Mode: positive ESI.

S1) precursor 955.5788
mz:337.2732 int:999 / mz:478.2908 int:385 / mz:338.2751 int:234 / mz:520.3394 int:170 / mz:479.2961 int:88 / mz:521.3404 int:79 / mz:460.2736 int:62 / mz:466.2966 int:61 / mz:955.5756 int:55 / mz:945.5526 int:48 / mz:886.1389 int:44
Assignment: Tentative composition C46H89N2O14P2+. Likely class: Glycerophospholipids. Confidence 0.87. tR 12.1 min.
Peak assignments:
m/z 955.5756 C46H89N2O14P2+ (precursor)
m/z 478.2908 C23H45NO7P+
m/z 337.2732 C21H37O3+

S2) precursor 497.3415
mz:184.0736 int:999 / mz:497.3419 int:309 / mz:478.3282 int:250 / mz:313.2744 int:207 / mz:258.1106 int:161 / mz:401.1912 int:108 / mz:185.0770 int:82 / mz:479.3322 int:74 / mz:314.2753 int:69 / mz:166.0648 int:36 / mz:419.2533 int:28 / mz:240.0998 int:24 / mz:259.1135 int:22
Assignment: Formula candidates: C23H49N2O9+ (86% of fragment height). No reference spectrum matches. tR 13.0 min.

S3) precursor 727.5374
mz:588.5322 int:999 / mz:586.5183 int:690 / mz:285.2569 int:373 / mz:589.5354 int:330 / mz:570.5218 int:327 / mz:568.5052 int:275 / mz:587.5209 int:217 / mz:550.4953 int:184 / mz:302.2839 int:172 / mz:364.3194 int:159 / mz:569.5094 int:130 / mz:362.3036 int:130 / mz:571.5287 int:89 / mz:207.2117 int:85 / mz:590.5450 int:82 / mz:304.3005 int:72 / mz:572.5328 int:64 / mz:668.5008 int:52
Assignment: Tentative composition C40H76N2O7P+. Confidence 0.74. tR 15.6 min.
Peak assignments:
m/z 668.5008 C38H71NO6P+ loss of C2H5NO
m/z 586.5183 C38H68NO3+
m/z 570.5218 C38H68NO2+
m/z 364.3194 C23H42NO2+
m/z 362.3036 C23H40NO2+
m/z 304.3005 C21H38N+
m/z 302.2839 C21H36N+
m/z 285.2569 C21H33+
m/z 207.2117 C15H27+

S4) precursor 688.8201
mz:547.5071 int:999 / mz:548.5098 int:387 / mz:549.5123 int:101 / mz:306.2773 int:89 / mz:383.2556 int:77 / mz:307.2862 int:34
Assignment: Likely inorganic or metal-containing ion. Confidence 0.80. tR 15.6 min.

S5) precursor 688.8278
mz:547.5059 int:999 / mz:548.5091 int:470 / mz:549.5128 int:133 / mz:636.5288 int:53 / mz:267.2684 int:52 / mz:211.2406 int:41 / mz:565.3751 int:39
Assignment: Likely inorganic or metal-containing ion. Confidence 0.80. tR 15.8 min.

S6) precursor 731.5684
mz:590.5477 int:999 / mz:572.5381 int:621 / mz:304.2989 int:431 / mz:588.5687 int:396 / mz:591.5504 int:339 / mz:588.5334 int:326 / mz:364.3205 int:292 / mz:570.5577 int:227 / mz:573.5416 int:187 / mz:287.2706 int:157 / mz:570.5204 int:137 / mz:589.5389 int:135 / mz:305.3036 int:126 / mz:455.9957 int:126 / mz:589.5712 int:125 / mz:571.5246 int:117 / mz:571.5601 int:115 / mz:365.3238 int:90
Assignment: Tentatively the lipid PE-Cer 38:2;O3 (C40H79N2O7P, [M+H]+). Confidence 0.53. tR 18.6 min.
Peak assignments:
m/z 590.5477 C38H72NO3+
m/z 588.5687 C39H74NO2+
m/z 588.5334 C38H70NO3+
m/z 572.5381 C38H70NO2+
m/z 364.3205 C23H42NO2+
m/z 304.2989 C21H38N+
m/z 287.2706 C16H35N2O2+

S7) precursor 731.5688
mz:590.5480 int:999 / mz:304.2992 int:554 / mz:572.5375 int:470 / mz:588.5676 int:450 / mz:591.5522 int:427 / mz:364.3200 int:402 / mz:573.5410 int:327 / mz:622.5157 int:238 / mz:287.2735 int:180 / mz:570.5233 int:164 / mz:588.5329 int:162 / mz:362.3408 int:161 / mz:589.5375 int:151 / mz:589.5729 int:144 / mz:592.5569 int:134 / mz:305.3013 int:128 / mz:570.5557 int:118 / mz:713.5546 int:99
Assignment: Tentatively the lipid PE-Cer 38:2;O3 (C40H79N2O7P, [M+H]+). Confidence 0.53. tR 18.6 min.
Peak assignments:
m/z 713.5546 C40H78N2O6P+ loss of H2O
m/z 622.5157 C34H73NO6P+
m/z 590.5480 C38H72NO3+
m/z 588.5676 C39H74NO2+
m/z 588.5329 C38H70NO3+
m/z 572.5375 C38H70NO2+
m/z 570.5233 C38H68NO2+
m/z 364.3200 C23H42NO2+
m/z 362.3408 C24H44NO+
m/z 304.2992 C21H38N+
m/z 287.2735 C21H35+

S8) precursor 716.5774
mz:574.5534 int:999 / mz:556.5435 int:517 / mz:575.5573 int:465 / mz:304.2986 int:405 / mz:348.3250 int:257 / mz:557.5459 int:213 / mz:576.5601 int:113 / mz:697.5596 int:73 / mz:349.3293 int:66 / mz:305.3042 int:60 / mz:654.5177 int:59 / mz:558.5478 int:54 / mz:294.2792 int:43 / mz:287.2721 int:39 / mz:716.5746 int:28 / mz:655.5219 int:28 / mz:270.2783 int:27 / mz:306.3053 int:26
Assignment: Tentative composition C40H80N2O6P+. What was isolated is the M+1 isotope of that ion. Confidence 0.52. tR 19.3 min.

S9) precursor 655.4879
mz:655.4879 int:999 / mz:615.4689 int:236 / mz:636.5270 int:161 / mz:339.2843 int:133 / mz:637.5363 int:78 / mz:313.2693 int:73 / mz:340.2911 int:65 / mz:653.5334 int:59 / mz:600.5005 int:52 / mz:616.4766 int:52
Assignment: Tentative composition C39H68NaO6+. This scan alone may not settle the call. tR 20.2 min.

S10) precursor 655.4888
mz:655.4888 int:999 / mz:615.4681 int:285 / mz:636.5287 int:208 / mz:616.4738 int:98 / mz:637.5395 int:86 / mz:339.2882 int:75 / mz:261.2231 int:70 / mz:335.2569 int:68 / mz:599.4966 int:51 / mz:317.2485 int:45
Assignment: Tentative composition C39H68NaO6+. This scan alone may not settle the call. tR 20.3 min.

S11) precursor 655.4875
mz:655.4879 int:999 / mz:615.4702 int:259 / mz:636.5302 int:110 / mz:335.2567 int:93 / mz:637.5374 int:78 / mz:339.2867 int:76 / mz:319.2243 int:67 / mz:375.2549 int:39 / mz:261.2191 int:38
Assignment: Tentative composition C39H68NaO6+. This scan alone may not settle the call. tR 20.3 min.

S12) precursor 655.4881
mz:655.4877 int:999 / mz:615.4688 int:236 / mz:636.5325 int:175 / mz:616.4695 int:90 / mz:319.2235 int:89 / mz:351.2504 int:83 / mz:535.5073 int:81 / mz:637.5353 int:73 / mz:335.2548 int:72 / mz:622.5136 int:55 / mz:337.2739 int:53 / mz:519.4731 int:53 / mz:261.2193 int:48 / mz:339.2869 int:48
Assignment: Tentative composition C39H68NaO6+. This scan alone may not settle the call. tR 20.3 min.

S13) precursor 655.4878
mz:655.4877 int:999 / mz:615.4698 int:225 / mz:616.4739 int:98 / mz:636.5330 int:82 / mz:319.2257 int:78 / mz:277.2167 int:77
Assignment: Tentative composition C39H68NaO6+. This scan alone may not settle the call. tR 20.3 min.

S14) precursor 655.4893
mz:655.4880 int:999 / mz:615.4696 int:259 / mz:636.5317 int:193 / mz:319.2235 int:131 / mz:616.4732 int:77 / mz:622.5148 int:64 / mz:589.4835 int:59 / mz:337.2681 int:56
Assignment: Tentative composition C39H68NaO6+. This scan alone may not settle the call. tR 20.3 min.

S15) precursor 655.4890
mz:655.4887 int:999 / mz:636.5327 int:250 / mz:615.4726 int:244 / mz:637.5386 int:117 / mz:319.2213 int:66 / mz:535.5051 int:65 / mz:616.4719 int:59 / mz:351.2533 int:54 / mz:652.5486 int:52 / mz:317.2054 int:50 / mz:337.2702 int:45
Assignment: Tentative composition C39H68NaO6+. This scan alone may not settle the call. tR 20.4 min.

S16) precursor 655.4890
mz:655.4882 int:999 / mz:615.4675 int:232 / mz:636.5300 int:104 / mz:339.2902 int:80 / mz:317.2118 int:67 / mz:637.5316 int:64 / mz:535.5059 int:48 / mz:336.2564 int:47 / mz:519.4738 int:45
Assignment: Tentative composition C39H68NaO6+. This scan alone may not settle the call. tR 20.4 min.

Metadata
Source: Sorangium cellulosum
Mass spectrometer: maXis 4G
Method: SPL-MS2
Extract: culture extract
Medium: A medium
Strain: So ceGT47
Data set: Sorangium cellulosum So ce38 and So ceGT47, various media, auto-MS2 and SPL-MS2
Tags: myxobacteria, Sorangium cellulosum, SPL-MS2
